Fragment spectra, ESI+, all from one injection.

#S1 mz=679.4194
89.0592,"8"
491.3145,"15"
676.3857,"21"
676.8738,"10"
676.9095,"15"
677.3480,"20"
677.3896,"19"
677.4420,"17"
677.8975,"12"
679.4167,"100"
Best ion formula, uncertain: C39H60NaO8+. A better scan would help confirm this. tR 5.6 min.

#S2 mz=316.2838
85.1035,"5"
88.0756,"54" [C4H10NO+]
106.0858,"100" [C4H12NO2+]
109.1004,"5" [C8H13+]
116.0704,"10" [C5H10NO2+]
147.1171,"7" [C11H15+]
187.0269,"4"
255.2309,"39" [C16H31O2+ loss of C2H7NO]
299.2071,"4"
316.2827,"81" [C18H38NO3+ (precursor)]
Likely formula C18H37NO3 ([M+H]+, ion C18H38NO3+). A better scan would help confirm this. (p = 0.77). tR 5.7 min.
Chance of each structure for C18H37NO3 [M+H]+: N,N-bis(2-hydroxyethyl)tetradecanamide, CCCCCCCCCCCCCC(=O)N(CCO)CCO 0.13; other 0.87

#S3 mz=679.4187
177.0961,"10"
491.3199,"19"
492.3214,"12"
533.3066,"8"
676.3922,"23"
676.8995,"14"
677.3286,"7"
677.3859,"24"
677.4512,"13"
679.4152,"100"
Best ion formula, uncertain: C39H60NaO8+. A better scan would help confirm this. tR 5.6 min.

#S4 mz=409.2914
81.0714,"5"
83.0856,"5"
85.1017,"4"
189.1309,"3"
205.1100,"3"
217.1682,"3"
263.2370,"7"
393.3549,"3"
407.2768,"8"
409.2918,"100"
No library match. Formula: undetermined. By mass alone: 85.1017 C6H13+, 83.0856 C6H11+. tR 6.1 min.

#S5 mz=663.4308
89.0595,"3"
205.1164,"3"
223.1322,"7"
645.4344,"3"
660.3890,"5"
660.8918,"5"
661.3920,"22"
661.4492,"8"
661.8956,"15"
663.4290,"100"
Best ion formula, uncertain: C32H64NaO12+. Another ion of the same compound would help confirm this. tR 6.1 min.

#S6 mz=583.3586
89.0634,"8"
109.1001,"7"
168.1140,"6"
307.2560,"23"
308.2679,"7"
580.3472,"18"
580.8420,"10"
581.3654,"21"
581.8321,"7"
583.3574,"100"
Best ion formula, uncertain: C33H52NaO7+. A better scan would help confirm this. tR 5.8 min.

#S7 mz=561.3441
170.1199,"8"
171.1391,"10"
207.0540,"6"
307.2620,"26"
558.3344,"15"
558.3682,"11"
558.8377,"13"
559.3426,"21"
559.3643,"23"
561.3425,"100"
Best ion formula, uncertain: C32H49O8+. A better scan would help confirm this. tR 5.8 min.

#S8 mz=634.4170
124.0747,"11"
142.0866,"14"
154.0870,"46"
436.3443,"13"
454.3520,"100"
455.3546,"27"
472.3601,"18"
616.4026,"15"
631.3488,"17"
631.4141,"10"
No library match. Formula: undetermined. Neutral losses: C6H12O6 to 454.3520. By mass alone: 142.0866 C7H12NO2+. tR 5.8 min.

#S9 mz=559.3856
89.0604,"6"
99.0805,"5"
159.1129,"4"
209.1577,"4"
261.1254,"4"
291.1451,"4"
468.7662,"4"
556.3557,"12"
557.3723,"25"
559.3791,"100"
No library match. Formula: undetermined. By mass alone: 159.1129 C7H15N2O2+, 99.0805 C6H11O+. tR 5.5 min.

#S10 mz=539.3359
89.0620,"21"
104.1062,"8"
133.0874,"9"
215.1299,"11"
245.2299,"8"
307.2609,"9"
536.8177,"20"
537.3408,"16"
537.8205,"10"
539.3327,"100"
Best ion formula, uncertain: C31H48NaO6+. A better scan would help confirm this. tR 5.8 min.

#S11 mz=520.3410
127.1123,"13" [C8H15O+]
133.1006,"9" [C10H13+]
184.0726,"100" [C5H15NO4P+]
269.2421,"9"
307.2637,"8" [C20H35O2+]
517.3175,"18"
517.3652,"13"
517.4154,"10"
517.8238,"13"
520.3433,"38" [C26H51NO7P+ (precursor)]
Tentatively the lipid LPC 18:2 (C26H50NO7P, [M+H]+). A better scan would help confirm this. (p = 0.54). tR 5.7 min.

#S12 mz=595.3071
133.0650,"13" [C9H9O+]
133.0864,"15"
215.1283,"21" [C11H19O4+]
263.1396,"14"
517.3693,"14"
559.2841,"100" [C38H39O4+ loss of 2 H2O]
560.2883,"32"
577.2935,"44" [C38H41O5+ loss of H2O]
578.2927,"18"
593.3368,"19"
Best ion formula, uncertain: C38H43O6+. A better scan would help confirm this. (p = 0.77). tR 5.7 min.

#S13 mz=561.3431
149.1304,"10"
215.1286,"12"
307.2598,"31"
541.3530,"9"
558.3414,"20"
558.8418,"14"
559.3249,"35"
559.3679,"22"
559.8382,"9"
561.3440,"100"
Best ion formula, uncertain: C32H49O8+. A better scan would help confirm this. tR 5.8 min.

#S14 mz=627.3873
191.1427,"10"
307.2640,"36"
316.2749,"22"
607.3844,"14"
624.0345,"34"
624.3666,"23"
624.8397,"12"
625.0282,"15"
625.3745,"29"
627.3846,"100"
Best ion formula, uncertain: C35H56NaO8+. A better scan would help confirm this. tR 5.8 min.

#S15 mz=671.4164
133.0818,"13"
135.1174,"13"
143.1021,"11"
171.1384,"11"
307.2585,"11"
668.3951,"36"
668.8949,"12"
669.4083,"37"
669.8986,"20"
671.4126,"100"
Best ion formula, uncertain: C37H60NaO9+. A better scan would help confirm this. tR 5.8 min.

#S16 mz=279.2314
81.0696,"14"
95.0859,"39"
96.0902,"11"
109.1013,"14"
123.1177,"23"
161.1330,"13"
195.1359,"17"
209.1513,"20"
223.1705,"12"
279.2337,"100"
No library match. Formula: undetermined. By mass alone: 109.1013 C8H13+, 95.0859 C7H11+, 81.0696 C6H9+. tR 5.7 min.

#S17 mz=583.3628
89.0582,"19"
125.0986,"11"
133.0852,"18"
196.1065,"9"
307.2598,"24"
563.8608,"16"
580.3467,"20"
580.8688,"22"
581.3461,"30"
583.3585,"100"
Best ion formula, uncertain: C33H52NaO7+. A better scan would help confirm this. tR 5.8 min.

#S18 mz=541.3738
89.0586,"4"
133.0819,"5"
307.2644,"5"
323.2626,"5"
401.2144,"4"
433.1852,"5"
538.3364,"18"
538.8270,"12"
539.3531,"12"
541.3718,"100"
Best ion formula, uncertain: C30H53O8+. tR 6.0 min.

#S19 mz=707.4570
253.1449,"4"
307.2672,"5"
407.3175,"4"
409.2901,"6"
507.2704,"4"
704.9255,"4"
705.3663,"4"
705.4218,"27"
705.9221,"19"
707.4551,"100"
Best ion formula, uncertain: C34H68NaO13+. A better scan would help confirm this. tR 6.1 min.

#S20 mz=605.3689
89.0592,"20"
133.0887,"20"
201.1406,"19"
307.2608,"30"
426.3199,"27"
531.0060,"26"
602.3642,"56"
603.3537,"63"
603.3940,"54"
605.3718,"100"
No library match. Formula: undetermined. By mass alone: 89.0592 C4H9O2+. Often a marker: 89.0592 (polyethylene glycol unit); isomers are possible. tR 5.7 min.

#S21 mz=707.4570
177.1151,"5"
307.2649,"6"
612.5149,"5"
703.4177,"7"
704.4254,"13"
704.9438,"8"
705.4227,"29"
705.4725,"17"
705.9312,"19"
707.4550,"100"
Best ion formula, uncertain: C34H68NaO13+. A better scan would help confirm this. tR 6.1 min.

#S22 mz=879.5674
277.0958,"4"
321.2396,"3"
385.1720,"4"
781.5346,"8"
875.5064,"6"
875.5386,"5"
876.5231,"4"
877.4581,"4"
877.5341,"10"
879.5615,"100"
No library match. Formula: undetermined. tR 5.8 min.

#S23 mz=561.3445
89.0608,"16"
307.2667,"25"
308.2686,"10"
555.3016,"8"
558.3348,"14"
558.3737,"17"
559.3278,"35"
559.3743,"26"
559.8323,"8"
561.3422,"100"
Best ion formula, uncertain: C32H49O8+. A better scan would help confirm this. tR 5.8 min.

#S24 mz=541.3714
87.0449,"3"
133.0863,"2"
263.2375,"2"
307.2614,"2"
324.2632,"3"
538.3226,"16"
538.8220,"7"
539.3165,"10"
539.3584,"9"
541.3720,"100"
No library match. Formula: undetermined. By mass alone: 133.0863 C6H13O3+. tR 5.9 min.

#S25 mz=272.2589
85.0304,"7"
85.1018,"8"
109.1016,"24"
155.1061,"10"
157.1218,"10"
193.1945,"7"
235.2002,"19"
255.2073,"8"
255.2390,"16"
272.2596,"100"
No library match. Formula: undetermined. By mass alone: 157.1218 C9H17O2+. tR 5.9 min.

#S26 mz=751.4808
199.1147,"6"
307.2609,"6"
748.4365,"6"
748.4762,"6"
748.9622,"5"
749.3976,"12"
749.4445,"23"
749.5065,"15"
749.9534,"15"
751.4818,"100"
Best ion formula, uncertain: C36H72NaO14+. A better scan would help confirm this. tR 6.1 min.

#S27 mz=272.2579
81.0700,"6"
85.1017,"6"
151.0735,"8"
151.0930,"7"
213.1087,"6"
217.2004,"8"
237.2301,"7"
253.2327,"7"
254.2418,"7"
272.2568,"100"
Best ion formula, uncertain: C16H34NO2+. tR 5.9 min.

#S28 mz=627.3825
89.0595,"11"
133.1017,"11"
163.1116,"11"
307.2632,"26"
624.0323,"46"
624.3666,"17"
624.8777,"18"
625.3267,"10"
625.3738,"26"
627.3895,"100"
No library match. Formula: undetermined. By mass alone: 163.1116 C11H15O+, 89.0595 C4H9O2+. Often a marker: 89.0595 (polyethylene glycol unit); isomers are possible. tR 5.8 min.

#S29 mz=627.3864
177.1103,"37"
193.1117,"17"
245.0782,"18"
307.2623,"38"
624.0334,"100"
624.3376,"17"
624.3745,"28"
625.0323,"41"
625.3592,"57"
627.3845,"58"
Best ion formula, uncertain: C35H56NaO8+. A better scan would help confirm this. Some main peaks are unassigned, so the spectrum may be mixed. tR 5.7 min.

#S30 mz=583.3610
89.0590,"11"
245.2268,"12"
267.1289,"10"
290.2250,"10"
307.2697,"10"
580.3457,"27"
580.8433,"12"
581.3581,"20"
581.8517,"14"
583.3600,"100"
Best ion formula, uncertain: C33H52NaO7+. A better scan would help confirm this. tR 5.8 min.

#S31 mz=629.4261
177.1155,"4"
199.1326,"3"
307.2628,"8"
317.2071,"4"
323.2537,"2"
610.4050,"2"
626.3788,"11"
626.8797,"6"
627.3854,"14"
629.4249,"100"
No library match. Formula: undetermined. tR 6.0 min.

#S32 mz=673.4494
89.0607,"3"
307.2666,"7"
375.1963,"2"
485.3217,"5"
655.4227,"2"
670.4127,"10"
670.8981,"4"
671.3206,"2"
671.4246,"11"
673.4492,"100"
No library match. Formula: undetermined. tR 6.0 min.

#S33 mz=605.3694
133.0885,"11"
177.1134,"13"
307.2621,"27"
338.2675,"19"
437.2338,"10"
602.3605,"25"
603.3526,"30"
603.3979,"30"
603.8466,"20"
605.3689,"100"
Best ion formula, uncertain: C34H53O9+. A better scan would help confirm this. tR 5.8 min.

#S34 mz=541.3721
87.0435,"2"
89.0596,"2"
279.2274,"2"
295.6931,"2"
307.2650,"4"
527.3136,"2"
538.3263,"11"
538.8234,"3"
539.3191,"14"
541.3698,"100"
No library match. Formula: undetermined. By mass alone: 89.0596 C4H9O2+, 87.0435 C4H7O2+. tR 5.9 min.
